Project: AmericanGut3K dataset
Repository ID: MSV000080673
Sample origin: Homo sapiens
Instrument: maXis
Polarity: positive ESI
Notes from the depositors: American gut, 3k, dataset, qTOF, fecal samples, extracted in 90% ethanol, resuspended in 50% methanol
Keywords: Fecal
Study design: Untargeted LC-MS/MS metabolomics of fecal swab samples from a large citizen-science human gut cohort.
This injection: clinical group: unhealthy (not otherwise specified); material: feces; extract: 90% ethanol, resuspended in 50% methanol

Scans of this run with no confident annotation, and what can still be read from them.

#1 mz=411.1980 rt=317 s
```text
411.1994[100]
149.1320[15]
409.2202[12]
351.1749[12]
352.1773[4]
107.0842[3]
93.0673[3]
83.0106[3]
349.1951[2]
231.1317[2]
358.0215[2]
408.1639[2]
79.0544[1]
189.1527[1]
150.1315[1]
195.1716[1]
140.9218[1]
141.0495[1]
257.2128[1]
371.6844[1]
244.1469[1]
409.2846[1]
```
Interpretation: Best ion formula, uncertain: C19H32NaO8+. A better scan would help confirm this.
Assigned peaks: 411.1994 C19H32NaO8+ (precursor); 351.1749 C17H28NaO6+ (C2H4O2 lost); 195.1716 C11H24NaO+; 149.1320 C11H17+; 83.0106 C2H4NaO2+; 79.0544 C6H7+

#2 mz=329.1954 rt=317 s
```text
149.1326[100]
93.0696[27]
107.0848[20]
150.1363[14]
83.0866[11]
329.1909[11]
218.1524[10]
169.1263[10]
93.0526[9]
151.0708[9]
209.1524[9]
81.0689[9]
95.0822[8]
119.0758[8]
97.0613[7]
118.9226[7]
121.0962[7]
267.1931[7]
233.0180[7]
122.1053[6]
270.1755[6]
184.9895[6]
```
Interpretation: C17H29O6+; most likely C17H28O6 as [M+H]+. No structure assigned. A better scan would help confirm this.
Assigned peaks: 209.1524 C13H21O2+; 149.1326 C11H17+; 107.0848 C8H11+; 93.0696 C7H9+; 81.0689 C6H9+

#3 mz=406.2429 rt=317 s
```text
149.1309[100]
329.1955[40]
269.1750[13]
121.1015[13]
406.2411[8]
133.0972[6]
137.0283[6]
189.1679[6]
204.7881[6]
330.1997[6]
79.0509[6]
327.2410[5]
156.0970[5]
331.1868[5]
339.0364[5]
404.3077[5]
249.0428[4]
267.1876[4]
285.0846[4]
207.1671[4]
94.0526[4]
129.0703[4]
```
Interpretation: Best ion formula, uncertain: C19H36NO8+. A better scan would help confirm this. Some main peaks are unassigned, so the spectrum may be mixed.

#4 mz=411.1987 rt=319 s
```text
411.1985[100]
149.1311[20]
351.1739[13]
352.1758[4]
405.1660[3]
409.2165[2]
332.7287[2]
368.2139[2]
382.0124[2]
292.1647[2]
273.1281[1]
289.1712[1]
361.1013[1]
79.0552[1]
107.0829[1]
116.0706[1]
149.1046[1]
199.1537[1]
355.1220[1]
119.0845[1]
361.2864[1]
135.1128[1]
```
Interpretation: Ion formula C19H32NaO8+; adduct and structure open. A better scan would help confirm this.

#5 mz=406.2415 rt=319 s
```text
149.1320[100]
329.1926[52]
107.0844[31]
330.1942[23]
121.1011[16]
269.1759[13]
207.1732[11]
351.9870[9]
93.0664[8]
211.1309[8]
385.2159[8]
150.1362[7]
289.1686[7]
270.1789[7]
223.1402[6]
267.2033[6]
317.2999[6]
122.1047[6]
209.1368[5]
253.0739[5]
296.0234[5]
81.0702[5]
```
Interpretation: Best ion formula, uncertain: C19H36NO8+. A better scan would help confirm this.
Assigned peaks: 269.1759 C18H23NO+•; 209.1368 C9H21O5+; 207.1732 C14H23O+; 149.1320 C11H17+; 121.1011 C9H13+; 107.0844 C8H11+; 81.0702 C6H9+

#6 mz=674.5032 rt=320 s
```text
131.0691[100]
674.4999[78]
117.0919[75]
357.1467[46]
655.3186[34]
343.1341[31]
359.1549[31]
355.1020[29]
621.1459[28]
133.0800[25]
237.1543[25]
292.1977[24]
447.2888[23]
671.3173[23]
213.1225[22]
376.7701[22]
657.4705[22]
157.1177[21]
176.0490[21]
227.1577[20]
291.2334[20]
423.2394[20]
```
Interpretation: Ion formula C33H72NO12+; adduct and structure open. A better scan would help confirm this.

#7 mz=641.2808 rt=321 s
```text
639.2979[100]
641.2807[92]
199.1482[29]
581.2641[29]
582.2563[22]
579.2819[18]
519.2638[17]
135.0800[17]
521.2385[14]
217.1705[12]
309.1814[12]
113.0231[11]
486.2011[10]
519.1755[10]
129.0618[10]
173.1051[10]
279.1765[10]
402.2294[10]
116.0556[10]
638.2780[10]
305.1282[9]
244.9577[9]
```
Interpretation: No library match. No confident formula. Fragments with one fitting formula: 113.0231 C5H5O3+.

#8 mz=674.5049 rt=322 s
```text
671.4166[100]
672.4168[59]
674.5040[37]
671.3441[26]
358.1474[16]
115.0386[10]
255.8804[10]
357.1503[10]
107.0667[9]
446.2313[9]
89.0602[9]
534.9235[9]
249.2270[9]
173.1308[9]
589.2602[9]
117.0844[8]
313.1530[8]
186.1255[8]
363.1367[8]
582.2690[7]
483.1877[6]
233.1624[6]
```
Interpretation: Best ion formula, uncertain: C33H72NO12+. A better scan would help confirm this. Some main peaks are unassigned, so the spectrum may be mixed.

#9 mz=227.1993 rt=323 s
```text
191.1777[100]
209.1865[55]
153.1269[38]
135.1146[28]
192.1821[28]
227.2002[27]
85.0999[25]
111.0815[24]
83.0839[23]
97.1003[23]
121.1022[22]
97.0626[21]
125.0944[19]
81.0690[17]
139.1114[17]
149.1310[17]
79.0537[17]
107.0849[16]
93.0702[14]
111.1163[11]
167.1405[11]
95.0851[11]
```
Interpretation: Ion formula C14H27O2+; adduct and structure open. A better scan would help confirm this.

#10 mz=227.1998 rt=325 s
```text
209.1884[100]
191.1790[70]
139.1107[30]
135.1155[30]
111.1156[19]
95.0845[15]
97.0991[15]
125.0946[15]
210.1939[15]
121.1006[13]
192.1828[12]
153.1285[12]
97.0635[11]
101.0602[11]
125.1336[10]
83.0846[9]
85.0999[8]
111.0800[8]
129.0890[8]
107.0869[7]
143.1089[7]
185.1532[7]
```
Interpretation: [M+H]+ of C14H26O2; a weak lead is delta-Tetradecalactone, CCCCCCCCCC1CCCC(=O)O1 or something close to it.
Candidates for C14H26O2 [M+H]+, with the chance of each: delta-Tetradecalactone, CCCCCCCCCC1CCCC(=O)O1 0.36; gamma-Tetradecalactone, CCCCCCCCCCC1CCC(=O)O1 0.07; 8-heptyloxocan-2-one, CCCCCCCC1CCCCCC(=O)O1 0.04; not listed 0.53
Assigned peaks: 209.1884 C14H25O+ (H2O lost); 191.1790 C14H23+ (2 H2O lost); 185.1532 C11H21O2+ (C3H6 lost); 139.1107 C9H15O+ (C5H12O lost); 121.1006 C9H13+; 111.1156 C8H15+; 111.0800 C7H11O+; 101.0602 C5H9O2+; 95.0845 C7H11+; 83.0846 C6H11+

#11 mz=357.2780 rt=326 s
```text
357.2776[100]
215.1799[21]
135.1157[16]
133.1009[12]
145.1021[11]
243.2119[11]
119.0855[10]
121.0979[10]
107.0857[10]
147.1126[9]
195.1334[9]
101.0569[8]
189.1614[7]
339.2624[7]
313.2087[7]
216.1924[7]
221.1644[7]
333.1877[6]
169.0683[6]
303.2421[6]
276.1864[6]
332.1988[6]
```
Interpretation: Ion formula C24H37O2+; adduct and structure open.

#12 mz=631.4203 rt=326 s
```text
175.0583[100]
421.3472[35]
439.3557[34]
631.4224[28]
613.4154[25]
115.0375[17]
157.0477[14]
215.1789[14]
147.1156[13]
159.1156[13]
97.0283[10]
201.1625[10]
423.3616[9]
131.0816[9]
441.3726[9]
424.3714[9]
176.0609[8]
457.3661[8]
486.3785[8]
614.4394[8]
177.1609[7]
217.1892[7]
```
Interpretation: C37H59O8+; most likely C37H58O8 as [M+H]+. No structure assigned.

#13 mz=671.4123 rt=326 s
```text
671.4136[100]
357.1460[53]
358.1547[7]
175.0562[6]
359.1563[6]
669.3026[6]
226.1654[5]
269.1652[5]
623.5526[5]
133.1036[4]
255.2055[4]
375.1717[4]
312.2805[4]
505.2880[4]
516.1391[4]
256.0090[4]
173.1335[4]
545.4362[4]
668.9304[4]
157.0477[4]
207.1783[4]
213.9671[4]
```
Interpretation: C37H60NaO9+; most likely C37H60O9 as [M+Na]+. No structure assigned. This ion alone may not settle the call.
Assigned peaks: 671.4136 C37H60NaO9+ (precursor); 175.0562 C5H12NaO5+; 157.0477 C5H10NaO4+

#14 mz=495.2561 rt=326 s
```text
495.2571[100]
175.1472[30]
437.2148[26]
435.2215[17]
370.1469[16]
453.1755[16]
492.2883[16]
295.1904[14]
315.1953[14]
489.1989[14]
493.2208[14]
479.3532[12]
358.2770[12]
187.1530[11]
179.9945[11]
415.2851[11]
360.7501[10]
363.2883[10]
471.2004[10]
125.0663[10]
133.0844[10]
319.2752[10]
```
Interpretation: Best ion formula, uncertain: C24H40NaO9+. A better scan would help confirm this.

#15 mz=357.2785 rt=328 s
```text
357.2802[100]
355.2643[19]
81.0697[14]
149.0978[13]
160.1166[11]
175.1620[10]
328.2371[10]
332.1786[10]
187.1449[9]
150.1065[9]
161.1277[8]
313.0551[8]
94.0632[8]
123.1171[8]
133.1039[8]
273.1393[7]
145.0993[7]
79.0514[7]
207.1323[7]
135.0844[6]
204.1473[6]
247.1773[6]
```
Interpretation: Best ion formula, uncertain: C24H37O2+.
